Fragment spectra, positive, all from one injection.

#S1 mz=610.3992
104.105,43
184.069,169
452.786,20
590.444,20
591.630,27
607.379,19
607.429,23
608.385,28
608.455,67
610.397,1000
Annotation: Tentative composition C35H58NNaO4P+. A better scan would help confirm this. RT 9.6 min.

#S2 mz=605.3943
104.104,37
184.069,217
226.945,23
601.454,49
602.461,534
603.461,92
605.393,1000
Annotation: Tentative composition C30H58N2O8P+. A better scan would help confirm this. RT 9.3 min.

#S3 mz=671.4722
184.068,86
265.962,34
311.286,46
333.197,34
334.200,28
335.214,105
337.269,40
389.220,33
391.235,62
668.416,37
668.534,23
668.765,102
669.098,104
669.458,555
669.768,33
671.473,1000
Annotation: Candidate ion formulas, none certain: C34H69N2NaO7P+ (score 0.21, explains 70%). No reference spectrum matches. RT 9.6 min.

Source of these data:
Organism or sample type: Mus musculus
Instrument: impact
Preparation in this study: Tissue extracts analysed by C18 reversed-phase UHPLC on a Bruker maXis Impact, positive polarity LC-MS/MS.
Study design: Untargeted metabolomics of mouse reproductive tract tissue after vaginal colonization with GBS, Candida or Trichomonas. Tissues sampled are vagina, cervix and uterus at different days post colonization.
Sample metadata: material: vagina; method: C18 RP-UHPLC positive maXis Impact
Accession: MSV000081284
